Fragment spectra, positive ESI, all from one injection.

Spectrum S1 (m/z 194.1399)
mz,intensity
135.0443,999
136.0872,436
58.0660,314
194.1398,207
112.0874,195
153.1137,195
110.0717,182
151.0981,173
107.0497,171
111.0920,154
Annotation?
Best ion formula, uncertain: C9H16N5+. tR 4.7 min.

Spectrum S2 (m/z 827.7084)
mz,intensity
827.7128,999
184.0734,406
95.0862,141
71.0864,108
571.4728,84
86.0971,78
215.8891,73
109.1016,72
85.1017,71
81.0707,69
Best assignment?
By mass alone: 95.0862 C7H11+, 86.0971 C5H12N+, 71.0864 C5H11+. No confident formula. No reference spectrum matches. tR 4.8 min.

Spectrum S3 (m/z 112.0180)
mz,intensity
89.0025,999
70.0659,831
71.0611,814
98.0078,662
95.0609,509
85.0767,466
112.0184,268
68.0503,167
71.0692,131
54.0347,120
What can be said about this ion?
No confident formula. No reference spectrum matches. tR 4.9 min.

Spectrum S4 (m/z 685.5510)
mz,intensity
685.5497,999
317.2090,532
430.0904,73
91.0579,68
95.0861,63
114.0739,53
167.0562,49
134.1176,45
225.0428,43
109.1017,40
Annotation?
By mass alone: 134.1176 C6H16NO2+, 109.1017 C8H13+, 95.0861 C7H11+. No confident formula. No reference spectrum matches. tR 4.9 min.

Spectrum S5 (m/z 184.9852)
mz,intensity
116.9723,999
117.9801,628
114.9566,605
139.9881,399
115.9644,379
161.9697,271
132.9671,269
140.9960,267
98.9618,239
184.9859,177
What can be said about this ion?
Reads as inorganic or metal-containing ion. tR 4.9 min.

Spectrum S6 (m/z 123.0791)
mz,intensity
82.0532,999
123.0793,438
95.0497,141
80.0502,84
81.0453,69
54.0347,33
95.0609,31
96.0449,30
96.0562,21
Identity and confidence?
By mass alone: 95.0497 C6H7O+, 81.0453 C4H5N2+, 80.0502 C5H6N+. No confident formula. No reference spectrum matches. tR 4.9 min.

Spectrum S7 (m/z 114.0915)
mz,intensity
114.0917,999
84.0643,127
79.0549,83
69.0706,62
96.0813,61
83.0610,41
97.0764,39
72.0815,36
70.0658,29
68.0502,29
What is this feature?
Mass differences fit H2O to 96.0813, H2O + NH3 to 79.0549, C2H2O to 72.0815, CH3NO to 69.0706. Assigned ions: 96.0813 C6H10N+, 79.0549 C6H7+, 72.0815 C4H10N+, 69.0706 C5H9+. Ion formula C6H12NO+; adduct and structure open. tR 4.9 min.

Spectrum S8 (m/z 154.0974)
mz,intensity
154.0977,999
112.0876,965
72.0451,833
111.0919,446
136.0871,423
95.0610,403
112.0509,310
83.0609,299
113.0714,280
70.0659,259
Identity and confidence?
Mass differences fit H2O to 136.0871, C2H2O to 112.0876, C3H6 to 112.0509, HNCO to 111.0919. Peaks explained: 136.0871 C7H10N3+, 112.0876 C5H10N3+, 111.0919 C6H11N2+, 72.0451 C3H6NO+. Tentatively N-Acetylhistamine, CC(=O)NCCc1c[nH]cn1 (C7H11N3O, [M+H]+). tR 5.0 min.
Ranked candidates for C7H11N3O [M+H]+: N-Acetylhistamine, CC(=O)NCCc1c[nH]cn1 (63%); other (37%)

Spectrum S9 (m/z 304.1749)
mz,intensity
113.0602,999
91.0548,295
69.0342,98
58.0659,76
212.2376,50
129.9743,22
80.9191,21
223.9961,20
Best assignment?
Fragment formulas: 113.0602 C6H9O2+, 91.0548 C7H7+, 69.0342 C4H5O+. Likely C=C(C)C(=O)OCCOCCOCCOC(=O)C(=C)C (C14H22O6, [M+NH4]+). Likely class: Carboxylic acids and derivatives. tR 5.0 min.
Ranked candidates for C14H22O6 [M+NH4]+: C=C(C)C(=O)OCCOCCOCCOC(=O)C(=C)C (75%); other (25%)

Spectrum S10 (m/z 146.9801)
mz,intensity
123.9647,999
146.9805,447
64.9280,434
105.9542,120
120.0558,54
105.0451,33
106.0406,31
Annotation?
Probably not a sample metabolite as such: magnesium adduct ion, MgC2H4N2O2Cl+. tR 5.0 min.

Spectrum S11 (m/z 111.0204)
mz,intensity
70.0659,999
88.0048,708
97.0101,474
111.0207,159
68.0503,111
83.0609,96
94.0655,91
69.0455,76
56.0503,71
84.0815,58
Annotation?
No confident formula. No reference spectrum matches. tR 5.0 min.

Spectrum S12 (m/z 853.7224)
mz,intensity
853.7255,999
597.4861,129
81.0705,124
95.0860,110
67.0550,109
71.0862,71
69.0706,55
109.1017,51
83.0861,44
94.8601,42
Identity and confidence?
Fragment formulas: 597.4861 C37H66NaO4+, 81.0705 C6H9+. C53H98NaO6+; most likely C53H98O6 as [M+Na]+. No structure assigned. Likely class: Glycerolipids. tR 5.1 min.

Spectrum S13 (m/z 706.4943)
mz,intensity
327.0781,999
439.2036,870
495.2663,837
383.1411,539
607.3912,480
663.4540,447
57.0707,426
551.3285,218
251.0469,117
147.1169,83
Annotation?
By mass alone: 147.1169 C11H15+, 57.0707 C4H9+. No confident formula. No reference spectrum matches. tR 5.1 min.

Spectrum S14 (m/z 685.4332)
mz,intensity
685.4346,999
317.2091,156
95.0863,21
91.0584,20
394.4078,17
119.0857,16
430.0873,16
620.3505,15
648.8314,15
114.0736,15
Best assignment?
Ion formula C42H63NaO4P+; adduct and structure open. This ion alone may not settle the call. tR 5.1 min.

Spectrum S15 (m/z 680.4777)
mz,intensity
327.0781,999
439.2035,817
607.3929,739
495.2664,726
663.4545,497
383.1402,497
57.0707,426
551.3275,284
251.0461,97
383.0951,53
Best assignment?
Mass differences fit NH3 to 663.4545. Fragments: 663.4545 C42H64O4P+, 607.3929 C38H56O4P+, 495.2664 C30H40O4P+, 439.2035 C26H32O4P+, 327.0781 C18H16O4P+, 57.0707 C4H9+. Likely Tris(2,4-di-tert-butylphenyl)phosphate, CC(C)(C)c1ccc(OP(=O)(Oc2ccc(C(C)(C)C)cc2C(C)(C)C)Oc2ccc(C(C)(C)C)cc2C(C)(C)C)c(C(C)(C)C)c1 (C42H63O4P, [M+NH4]+). Likely class: Organic phosphoric acids and derivatives. tR 5.1 min.
Ranked candidates for C42H63O4P [M+NH4]+: Tris(2,4-di-tert-butylphenyl)phosphate, CC(C)(C)c1ccc(OP(=O)(Oc2ccc(C(C)(C)C)cc2C(C)(C)C)Oc2ccc(C(C)(C)C)cc2C(C)(C)C)c(C(C)(C)C)c1 (71%); other (29%)

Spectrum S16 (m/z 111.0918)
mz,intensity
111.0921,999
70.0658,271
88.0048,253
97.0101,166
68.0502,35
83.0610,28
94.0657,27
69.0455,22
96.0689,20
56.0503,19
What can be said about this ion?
Mass differences fit NH3 to 94.0657, C2H4 to 83.0610. Fragment formulas: 70.0658 C4H8N+, 68.0502 C4H6N+. Ion formula C6H11N2+; adduct and structure open. tR 5.1 min.

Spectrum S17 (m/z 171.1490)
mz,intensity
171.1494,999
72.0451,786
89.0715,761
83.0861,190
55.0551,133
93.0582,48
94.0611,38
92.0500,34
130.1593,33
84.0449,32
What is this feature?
Assigned ions: 89.0715 C3H9N2O+, 72.0451 C3H6NO+. Tentatively 3-Cyclohexyl-1,1-dimethylurea, CN(C)C(=O)NC1CCCCC1 or a related isomer (C9H18N2O, [M+H]+). tR 5.1 min.
Ranked candidates for C9H18N2O [M+H]+: 3-Cyclohexyl-1,1-dimethylurea, CN(C)C(=O)NC1CCCCC1 (50%); other (50%)

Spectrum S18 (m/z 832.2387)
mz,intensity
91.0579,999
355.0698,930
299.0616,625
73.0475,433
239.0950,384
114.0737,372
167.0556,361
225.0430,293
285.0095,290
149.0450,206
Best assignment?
Reads as siloxane background ion. tR 5.2 min.

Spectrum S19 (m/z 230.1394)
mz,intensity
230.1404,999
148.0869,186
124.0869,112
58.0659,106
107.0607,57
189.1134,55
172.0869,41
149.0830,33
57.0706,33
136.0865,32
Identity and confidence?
Main product ions: 148.0869 C8H10N3+, 124.0869 C6H10N3+, 58.0659 C3H8N+. Best ion formula, uncertain: C12H16N5+. tR 5.2 min.

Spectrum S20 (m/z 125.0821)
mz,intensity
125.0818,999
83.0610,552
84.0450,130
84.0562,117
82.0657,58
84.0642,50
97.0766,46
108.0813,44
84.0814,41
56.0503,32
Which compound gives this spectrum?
By mass alone: 84.0562 C3H6N3+, 84.0450 C4H6NO+, 83.0610 C4H7N2+. Commonly read as 84.0450 (glutamate or glutamine fragment), though other structures fit. Candidate ion formulas, none certain: C5H9N4+ (59% of fragment height). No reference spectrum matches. tR 5.2 min.

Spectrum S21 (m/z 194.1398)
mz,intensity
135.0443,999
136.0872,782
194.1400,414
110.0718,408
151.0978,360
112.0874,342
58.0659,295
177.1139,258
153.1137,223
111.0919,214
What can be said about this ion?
Mass differences fit NH3 to 177.1139. Main product ions: 151.0978 C7H11N4+, 136.0872 C7H10N3+, 112.0874 C5H10N3+, 110.0718 C5H8N3+. Best ion formula, uncertain: C9H16N5+. tR 5.3 min.

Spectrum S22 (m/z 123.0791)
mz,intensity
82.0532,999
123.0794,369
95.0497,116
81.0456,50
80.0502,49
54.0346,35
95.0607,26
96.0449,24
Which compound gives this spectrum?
By mass alone: 95.0497 C6H7O+, 81.0456 C4H5N2+. No confident formula. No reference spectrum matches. tR 5.3 min.

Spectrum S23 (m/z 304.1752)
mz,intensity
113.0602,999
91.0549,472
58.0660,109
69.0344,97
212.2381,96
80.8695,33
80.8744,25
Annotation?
Assigned ions: 113.0602 C6H9O2+, 91.0549 C7H7+, 69.0344 C4H5O+. Likely C=C(C)C(=O)OCCOCCOCCOC(=O)C(=C)C (C14H22O6, [M+NH4]+). Likely class: Carboxylic acids and derivatives. tR 5.4 min.
Ranked candidates for C14H22O6 [M+NH4]+: C=C(C)C(=O)OCCOCCOCCOC(=O)C(=C)C (75%); other (25%)

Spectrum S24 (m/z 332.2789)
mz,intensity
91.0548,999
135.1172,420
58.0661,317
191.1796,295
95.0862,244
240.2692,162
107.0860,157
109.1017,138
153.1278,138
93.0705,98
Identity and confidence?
Best ion formula, uncertain: C18H38NO4+. This spectrum alone may not be enough to confirm it. tR 5.4 min.

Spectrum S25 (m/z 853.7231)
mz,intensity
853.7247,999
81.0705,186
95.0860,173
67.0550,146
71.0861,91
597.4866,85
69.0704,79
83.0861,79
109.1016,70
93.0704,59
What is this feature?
Peaks explained: 95.0860 C7H11+, 81.0705 C6H9+. C53H98NaO6+; most likely C53H98O6 as [M+Na]+. No structure assigned. Likely class: Glycerolipids. tR 5.4 min.

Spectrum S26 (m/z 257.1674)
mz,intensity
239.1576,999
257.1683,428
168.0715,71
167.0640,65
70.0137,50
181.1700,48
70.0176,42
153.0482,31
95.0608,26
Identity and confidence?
Mass differences fit H2O to 239.1576. Best ion formula, uncertain: C13H25N2OS+. tR 5.4 min.

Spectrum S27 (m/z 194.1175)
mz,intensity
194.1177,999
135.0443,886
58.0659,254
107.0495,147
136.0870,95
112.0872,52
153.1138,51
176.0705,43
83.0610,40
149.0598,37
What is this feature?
Mass differences fit C3H9N to 135.0443. C11H16NO2+; most likely C11H15NO2 as [M+H]+. No structure assigned. This scan alone may not settle the call. tR 5.5 min.

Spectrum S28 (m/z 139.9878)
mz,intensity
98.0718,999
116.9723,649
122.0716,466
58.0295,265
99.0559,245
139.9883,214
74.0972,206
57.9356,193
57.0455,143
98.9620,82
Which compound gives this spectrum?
No confident formula. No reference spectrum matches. tR 5.5 min.

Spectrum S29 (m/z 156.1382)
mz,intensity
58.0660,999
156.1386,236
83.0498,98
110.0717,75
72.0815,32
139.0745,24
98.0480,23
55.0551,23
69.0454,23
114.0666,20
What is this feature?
Assigned ions: 83.0498 C5H7O+, 58.0660 C3H8N+. Likely Triacetonamine, CC1(C)CC(=O)CC(C)(C)N1 (C9H17NO, [M+H]+). Likely class: Piperidines. tR 5.5 min.
Ranked candidates for C9H17NO [M+H]+: Triacetonamine, CC1(C)CC(=O)CC(C)(C)N1 (86%); other (14%)

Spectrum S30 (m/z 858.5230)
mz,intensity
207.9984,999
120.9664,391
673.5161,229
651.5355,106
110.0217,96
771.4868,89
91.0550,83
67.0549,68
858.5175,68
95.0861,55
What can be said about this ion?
Probably PS 40:6, C46H78NO10P, as [M+Na]+. This ion alone may not settle the call. tR 5.5 min.

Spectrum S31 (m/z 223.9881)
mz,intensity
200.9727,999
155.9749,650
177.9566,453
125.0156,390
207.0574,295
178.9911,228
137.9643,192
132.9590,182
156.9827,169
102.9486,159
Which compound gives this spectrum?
Reads as inorganic or metal-containing ion. tR 5.5 min.

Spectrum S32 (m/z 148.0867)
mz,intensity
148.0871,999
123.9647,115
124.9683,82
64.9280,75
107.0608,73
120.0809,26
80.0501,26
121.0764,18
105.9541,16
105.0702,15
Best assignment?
Mass differences fit HCN to 121.0764. Main product ions: 121.0764 C7H9N2+, 107.0608 C6H7N2+, 80.0501 C5H6N+. Ion formula C8H10N3+; adduct and structure open. tR 5.5 min.

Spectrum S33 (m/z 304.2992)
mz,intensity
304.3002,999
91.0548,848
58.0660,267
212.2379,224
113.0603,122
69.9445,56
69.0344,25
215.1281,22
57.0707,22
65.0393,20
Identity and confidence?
Assigned ions: 212.2379 C14H30N+, 91.0548 C7H7+, 58.0660 C3H8N+. Tentatively Benzododecinium, CCCCCCCCCCCC[N+](C)(C)Cc1ccccc1 or a related isomer (C21H38N, [M]+). Likely class: Benzene and substituted derivatives. tR 5.5 min.
Ranked candidates for C21H38N [M]+: Benzododecinium, CCCCCCCCCCCC[N+](C)(C)Cc1ccccc1 (61%); other (39%)

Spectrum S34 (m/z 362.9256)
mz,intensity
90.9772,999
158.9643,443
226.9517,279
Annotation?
Reads as inorganic or metal-containing ion. tR 5.6 min.

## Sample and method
Instrument: Q Exactive Plus
Run type: blank
Method: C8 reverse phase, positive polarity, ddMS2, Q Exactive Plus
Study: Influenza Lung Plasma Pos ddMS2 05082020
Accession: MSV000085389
